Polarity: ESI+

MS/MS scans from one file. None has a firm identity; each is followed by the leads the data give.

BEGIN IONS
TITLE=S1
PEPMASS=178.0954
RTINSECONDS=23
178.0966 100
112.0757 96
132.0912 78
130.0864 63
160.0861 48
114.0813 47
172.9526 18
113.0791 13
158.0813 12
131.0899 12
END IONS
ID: By mass alone: 130.0864 C6H12NO2+, 112.0757 C6H10NO+.

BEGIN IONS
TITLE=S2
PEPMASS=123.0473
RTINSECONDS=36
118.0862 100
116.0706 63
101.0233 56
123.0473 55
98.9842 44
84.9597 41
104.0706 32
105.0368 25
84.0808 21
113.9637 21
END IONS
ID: Mass differences fit H2O to 105.0368.

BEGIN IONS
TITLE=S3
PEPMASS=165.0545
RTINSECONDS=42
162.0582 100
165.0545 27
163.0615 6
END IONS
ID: Ion formula probably C9H9O3+. This ion alone may not settle the call. Some main peaks are unassigned, so the spectrum may be mixed.

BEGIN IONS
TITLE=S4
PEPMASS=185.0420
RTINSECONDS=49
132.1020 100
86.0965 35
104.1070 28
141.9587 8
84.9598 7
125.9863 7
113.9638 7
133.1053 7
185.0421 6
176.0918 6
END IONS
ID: Unknown.

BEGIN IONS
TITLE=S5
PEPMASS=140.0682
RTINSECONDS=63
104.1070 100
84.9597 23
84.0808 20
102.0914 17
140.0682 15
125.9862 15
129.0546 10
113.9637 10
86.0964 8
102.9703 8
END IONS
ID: By mass alone: 84.0808 C5H10N+. Often a marker: 84.0808 (lysine or pipecolate immonium); isomers are possible.

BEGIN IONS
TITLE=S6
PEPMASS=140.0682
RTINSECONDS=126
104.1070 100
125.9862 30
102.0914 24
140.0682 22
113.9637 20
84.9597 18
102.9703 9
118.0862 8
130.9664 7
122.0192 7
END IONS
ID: No annotation.

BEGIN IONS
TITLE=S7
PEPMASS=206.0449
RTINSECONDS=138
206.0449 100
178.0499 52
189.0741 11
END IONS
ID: Ion C10H8NO4+, likely [M+H]+ of C10H7NO4; structure open. Class: Quinolines and derivatives.
Assigned peaks: 178.0499 C9H8NO3+ (CO lost); 206.0449 C10H8NO4+ precursor
Ranked candidates for C10H7NO4 [M+H]+: xanthurenic acid, O=C(O)c1cc(O)c2cccc(O)c2n1 30%; 6-hydroxykynurenic acid, O=C(O)c1cc(=O)c2cc(O)ccc2[nH]1 4%; (8-hydroxy-4-oxo-1H-quinolin-2-yl) formate, O=COc1cc(=O)c2cccc(O)c2[nH]1 4%; something else 62%

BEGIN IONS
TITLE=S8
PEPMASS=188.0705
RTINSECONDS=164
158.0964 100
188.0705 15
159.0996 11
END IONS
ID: Composition C11H10NO2+; not identified further. Possibly formed in the source. Some main peaks are unassigned, so the spectrum may be mixed.

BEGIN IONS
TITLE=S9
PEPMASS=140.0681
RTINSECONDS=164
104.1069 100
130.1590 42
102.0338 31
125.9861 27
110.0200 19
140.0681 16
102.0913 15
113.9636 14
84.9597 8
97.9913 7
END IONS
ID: Unassigned.

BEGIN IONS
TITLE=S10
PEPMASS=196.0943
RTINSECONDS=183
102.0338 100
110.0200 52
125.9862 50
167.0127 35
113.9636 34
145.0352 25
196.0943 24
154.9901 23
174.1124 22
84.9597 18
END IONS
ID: No confident match or formula.

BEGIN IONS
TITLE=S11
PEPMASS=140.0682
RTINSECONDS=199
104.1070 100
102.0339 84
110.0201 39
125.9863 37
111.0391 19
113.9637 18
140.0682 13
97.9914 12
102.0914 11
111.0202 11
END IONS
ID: Not annotated.

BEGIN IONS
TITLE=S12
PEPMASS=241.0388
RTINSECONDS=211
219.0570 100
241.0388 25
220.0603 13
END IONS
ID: Ion formula probably C12H11NaO2P+. This ion alone may not settle the call. Some main peaks are unassigned, so the spectrum may be mixed.

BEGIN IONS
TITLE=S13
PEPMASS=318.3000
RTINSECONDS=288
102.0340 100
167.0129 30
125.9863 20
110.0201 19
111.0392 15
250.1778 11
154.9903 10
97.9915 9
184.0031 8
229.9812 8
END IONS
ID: Ion formula probably C18H40NO3+.

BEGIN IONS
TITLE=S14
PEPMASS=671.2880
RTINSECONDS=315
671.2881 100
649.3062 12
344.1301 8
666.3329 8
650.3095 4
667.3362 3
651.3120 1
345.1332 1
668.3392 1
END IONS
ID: Composition C30H48NaO15+; not identified further. This ion alone may not settle the call.

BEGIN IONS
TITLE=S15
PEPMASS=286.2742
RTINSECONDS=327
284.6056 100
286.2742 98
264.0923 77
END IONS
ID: Composition C17H36NO2+; not identified further. A better scan would help confirm this. Some main peaks are unassigned, so the spectrum may be mixed.

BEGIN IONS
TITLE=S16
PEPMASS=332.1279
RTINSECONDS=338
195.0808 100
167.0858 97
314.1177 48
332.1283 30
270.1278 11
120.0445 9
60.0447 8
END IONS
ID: Tentatively 2-[[3-(2-naphthalenyl)-1-oxobut-2-enyl]amino]benzoic acid, CC(=CC(=O)Nc1ccccc1C(=O)O)c1ccc2ccccc2c1 or a related isomer (C21H17NO3, [M+H]+).
Assigned peaks: 60.0447 C2H6NO+; 120.0445 C7H6NO+; 167.0858 C13H11+ (C8H7NO3 lost); 195.0808 C14H11O+ (C7H7NO2 lost); 270.1278 C20H16N+ (CH2O3 lost); 314.1177 C21H16NO2+ (H2O lost); 332.1283 C21H18NO3+ precursor
Ranked candidates for C21H17NO3 [M+H]+: 2-[[3-(2-naphthalenyl)-1-oxobut-2-enyl]amino]benzoic acid, CC(=CC(=O)Nc1ccccc1C(=O)O)c1ccc2ccccc2c1 50%; 3-[(2-oxo-1,2-diphenylethyl)amino]benzoic acid, O=C(O)c1cccc(NC(C(=O)c2ccccc2)c2ccccc2)c1 4%; 4-[(2-oxo-1,2-diphenylethyl)amino]benzoic acid, O=C(O)c1ccc(NC(C(=O)c2ccccc2)c2ccccc2)cc1 3%; something else 43%

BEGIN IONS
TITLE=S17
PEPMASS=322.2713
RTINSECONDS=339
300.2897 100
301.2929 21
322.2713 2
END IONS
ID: Composition C18H37NNaO2+; not identified further. This ion alone may not settle the call. Some main peaks are unassigned, so the spectrum may be mixed.

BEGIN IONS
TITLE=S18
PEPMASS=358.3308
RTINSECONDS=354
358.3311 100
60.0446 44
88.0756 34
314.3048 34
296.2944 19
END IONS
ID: Ion formula probably C21H44NO3+.
Assigned peaks: 60.0446 C2H6NO+; 88.0756 C4H10NO+; 296.2944 C19H38NO+ (C2H6O2 lost); 314.3048 C19H40NO2+ (C2H4O lost); 358.3311 C21H44NO3+ precursor

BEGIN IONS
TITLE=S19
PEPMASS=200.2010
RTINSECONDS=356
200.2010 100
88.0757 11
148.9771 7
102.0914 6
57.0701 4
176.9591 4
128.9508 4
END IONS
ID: Ion C12H26NO+, likely [M+H]+ of C12H25NO; structure open.
Assigned peaks: 57.0701 C4H9+ (C8H17NO lost); 88.0757 C4H10NO+ (C8H16 lost); 102.0914 C5H12NO+ (C7H14 lost); 200.2010 C12H26NO+ precursor
Ranked candidates for C12H25NO [M+H]+: Dodecanamide, CCCCCCCCCCCC(N)=O 30%; N-decylacetamide, CCCCCCCCCCNC(C)=O 5%; N-octylbutanamide, CCCCCCCCNC(=O)CCC 4%; something else 61%

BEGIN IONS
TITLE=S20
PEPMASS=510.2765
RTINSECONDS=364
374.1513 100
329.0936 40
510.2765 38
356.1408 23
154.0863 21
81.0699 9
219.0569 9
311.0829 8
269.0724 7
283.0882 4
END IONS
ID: Candidate ion formulas, none certain: C30H41NO4P+ (score 0.44, explains 100%). By mass alone: 154.0863 C8H12NO2+, 81.0699 C6H9+.

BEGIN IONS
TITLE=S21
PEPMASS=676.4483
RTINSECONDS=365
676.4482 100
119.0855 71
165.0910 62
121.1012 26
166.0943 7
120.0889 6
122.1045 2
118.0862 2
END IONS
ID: By mass alone: 165.0910 C10H13O2+, 121.1012 C9H13+, 119.0855 C9H11+.

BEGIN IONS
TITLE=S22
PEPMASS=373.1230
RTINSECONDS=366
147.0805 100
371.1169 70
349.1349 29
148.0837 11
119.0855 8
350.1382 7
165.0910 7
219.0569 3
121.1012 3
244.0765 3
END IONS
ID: By mass alone: 165.0910 C10H13O2+, 119.0855 C9H11+.

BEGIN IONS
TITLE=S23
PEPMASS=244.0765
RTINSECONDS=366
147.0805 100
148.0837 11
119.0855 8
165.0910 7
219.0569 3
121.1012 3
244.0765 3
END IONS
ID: By mass alone: 165.0910 C10H13O2+.

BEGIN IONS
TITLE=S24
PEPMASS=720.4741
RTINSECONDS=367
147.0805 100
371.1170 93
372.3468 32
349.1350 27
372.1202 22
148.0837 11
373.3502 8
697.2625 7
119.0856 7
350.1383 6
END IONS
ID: By mass alone: 119.0856 C9H11+.

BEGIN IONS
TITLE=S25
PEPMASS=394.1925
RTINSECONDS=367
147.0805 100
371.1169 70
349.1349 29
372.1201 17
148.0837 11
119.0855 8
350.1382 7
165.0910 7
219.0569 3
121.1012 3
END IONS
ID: Mass differences fit C2H7N to 349.1349. By mass alone: 165.0910 C10H13O2+, 119.0855 C9H11+.

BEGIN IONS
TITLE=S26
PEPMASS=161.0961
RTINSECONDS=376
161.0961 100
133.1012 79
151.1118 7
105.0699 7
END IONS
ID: Ion C11H13O+, likely [M+H]+ of C11H12O; structure open.
Assigned peaks: 105.0699 C8H9+ (C3H4O lost); 133.1012 C10H13+ (CO lost); 161.0961 C11H13O+ precursor
Ranked candidates for C11H12O [M+H]+: 2-propan-2-yl-6aH-pentalen-1-one, CC(C)C1=CC2=CC=CC2C1=O 15%; tetracyclo[6.2.1.02,4.05,7]undec-9-en-11-one, O=C1C2C=CC1C1CC1C1CC21 7%; 4,7-dimethyl-1,3-dihydroinden-2-one, Cc1ccc(C)c2c1CC(=O)C2 5%; something else 73%

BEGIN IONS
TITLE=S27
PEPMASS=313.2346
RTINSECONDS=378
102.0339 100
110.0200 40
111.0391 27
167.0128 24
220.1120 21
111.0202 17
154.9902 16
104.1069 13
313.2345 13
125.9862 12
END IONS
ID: By mass alone: 104.1069 C5H14NO+, 102.0339 C7H4N+.

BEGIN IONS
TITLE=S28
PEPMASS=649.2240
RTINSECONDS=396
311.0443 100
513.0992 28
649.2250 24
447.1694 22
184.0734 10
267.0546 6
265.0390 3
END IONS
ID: Candidate ion formulas, none certain: C30H37N2O14+ (score 0.50, explains 100%).

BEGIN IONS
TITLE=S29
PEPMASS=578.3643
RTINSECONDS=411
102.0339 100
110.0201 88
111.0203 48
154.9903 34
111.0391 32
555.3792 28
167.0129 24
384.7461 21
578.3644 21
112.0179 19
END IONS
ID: By mass alone: 102.0339 C7H4N+.

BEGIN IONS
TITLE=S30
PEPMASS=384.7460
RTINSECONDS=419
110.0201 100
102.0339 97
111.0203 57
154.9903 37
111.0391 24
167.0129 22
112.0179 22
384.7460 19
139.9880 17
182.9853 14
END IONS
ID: By mass alone: 102.0339 C7H4N+.
